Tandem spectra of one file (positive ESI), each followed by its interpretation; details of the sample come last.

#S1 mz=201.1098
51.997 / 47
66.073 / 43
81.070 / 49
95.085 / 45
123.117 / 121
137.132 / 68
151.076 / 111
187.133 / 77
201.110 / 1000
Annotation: Ion formula probably C8H18NaO4+. This spectrum alone may not be enough to confirm it. RT 30.9 min.

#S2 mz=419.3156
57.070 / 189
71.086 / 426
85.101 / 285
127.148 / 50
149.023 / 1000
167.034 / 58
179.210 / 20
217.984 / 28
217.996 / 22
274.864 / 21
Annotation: Small ions: 127.148 C9H19+, 85.101 C6H13+, 71.086 C5H11+, 57.070 C4H9+. Tentative formulas, best first: C26H43O4+ 0.83. If right, neutral C26H42O4, [M+H]+. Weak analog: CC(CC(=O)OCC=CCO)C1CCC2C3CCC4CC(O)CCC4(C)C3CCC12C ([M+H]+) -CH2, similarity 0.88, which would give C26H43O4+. RT 31.1 min.

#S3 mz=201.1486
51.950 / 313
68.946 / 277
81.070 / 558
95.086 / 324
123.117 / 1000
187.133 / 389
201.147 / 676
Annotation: C11H21O3+; most likely C11H20O3 as [M+H]+. No structure assigned. RT 31.2 min.

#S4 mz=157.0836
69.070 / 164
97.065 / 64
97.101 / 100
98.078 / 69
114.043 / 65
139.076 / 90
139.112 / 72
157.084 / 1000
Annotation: Ion formula probably C6H14NaO3+. This spectrum alone may not be enough to confirm it. RT 31.4 min.

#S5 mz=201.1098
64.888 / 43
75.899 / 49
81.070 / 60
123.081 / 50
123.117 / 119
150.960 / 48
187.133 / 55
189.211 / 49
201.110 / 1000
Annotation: Ion formula probably C8H18NaO4+. This spectrum alone may not be enough to confirm it. RT 31.6 min.

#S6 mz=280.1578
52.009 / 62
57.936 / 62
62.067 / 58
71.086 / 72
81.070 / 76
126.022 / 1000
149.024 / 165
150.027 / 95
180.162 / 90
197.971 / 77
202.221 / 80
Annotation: Tentatively Tau-C10:0, CCCCCCCCCC(=O)NCCS(=O)(=O)O or a related isomer (C12H25NO4S, [M+H]+). Likely class: Fatty Acyls. RT 32.0 min.
Chance of each structure for C12H25NO4S [M+H]+: Tau-C10:0, CCCCCCCCCC(=O)NCCS(=O)(=O)O 30%; other 70%

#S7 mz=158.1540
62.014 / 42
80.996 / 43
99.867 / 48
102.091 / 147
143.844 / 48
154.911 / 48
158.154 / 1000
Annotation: Losses from the precursor: C4H8 to 102.091. C9H20NO+; most likely C9H19NO as [M+H]+. No structure assigned. RT 32.0 min.

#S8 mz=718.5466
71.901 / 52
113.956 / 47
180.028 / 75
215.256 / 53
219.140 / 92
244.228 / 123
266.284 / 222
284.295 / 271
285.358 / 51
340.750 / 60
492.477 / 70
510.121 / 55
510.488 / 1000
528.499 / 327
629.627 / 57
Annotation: C39H76NO10+; most likely C39H75NO10 as [M+H]+. No structure assigned. Likely class: Sphingolipids. RT 32.0 min.
Chance of each structure for C39H75NO10 [M+H]+: CCCCCCCCCCCCCCCC(O)C(COC1OC(C(=O)OC)C(O)C(O)C1O)NC(=O)C(O)CCCCCCCCCCCC 16%; other 84%

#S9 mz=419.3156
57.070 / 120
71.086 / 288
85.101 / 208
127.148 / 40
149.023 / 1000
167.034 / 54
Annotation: Small ions: 85.101 C6H13+, 71.086 C5H11+, 57.070 C4H9+. Tentative formulas, best first: C26H43O4+ 0.86. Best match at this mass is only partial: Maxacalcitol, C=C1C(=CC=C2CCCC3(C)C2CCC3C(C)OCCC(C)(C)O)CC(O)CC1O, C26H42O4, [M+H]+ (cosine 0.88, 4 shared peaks). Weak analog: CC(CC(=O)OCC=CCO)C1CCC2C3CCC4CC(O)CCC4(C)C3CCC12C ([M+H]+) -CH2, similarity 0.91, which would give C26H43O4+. RT 32.1 min.

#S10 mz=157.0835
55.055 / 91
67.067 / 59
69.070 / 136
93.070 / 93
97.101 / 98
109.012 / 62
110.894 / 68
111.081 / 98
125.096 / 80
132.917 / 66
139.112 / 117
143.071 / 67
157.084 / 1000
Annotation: Ion formula probably C6H14NaO3+. A better scan would help confirm this. RT 32.1 min.

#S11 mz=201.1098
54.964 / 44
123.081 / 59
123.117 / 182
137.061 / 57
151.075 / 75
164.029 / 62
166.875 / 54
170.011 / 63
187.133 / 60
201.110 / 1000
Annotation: Ion formula probably C8H18NaO4+. A better scan would help confirm this. RT 32.4 min.

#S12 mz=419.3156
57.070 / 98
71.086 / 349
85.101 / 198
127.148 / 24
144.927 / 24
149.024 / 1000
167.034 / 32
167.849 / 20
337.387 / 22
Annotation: Small ions: 85.101 C6H13+, 71.086 C5H11+, 57.070 C4H9+. Tentative formulas, best first: C26H43O4+ 0.88. If right, neutral C26H42O4, [M+H]+. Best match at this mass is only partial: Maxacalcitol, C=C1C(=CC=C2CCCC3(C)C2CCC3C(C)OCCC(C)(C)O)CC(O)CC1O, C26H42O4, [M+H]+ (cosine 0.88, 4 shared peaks). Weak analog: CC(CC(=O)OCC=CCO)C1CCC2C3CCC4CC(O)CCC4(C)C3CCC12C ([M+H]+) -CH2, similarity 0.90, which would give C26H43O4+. RT 32.5 min.

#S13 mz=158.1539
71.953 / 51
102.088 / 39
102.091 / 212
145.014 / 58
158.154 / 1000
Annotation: Losses from the precursor: C4H8 to 102.091. C9H20NO+; most likely C9H19NO as [M+H]+. No structure assigned. RT 32.7 min.

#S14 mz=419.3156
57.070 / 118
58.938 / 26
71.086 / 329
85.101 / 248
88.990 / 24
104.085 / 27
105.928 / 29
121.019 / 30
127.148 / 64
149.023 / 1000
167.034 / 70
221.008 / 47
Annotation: Small ions: 127.148 C9H19+, 85.101 C6H13+, 71.086 C5H11+, 57.070 C4H9+. Tentative formulas, best first: C26H43O4+ 0.88. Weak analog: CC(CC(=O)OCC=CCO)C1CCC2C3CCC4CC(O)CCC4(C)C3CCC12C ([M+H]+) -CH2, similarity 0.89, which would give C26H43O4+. RT 32.8 min.

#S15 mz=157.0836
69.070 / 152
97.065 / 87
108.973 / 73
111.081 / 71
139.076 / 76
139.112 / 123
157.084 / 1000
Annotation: Ion formula probably C6H14NaO3+. This spectrum alone may not be enough to confirm it. RT 33.2 min.

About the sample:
Source given for the study: environmental samples
Extract: PPL solid-phase extraction
Method: laboratory 24
Material: algae extract 45% in marine DOM
Data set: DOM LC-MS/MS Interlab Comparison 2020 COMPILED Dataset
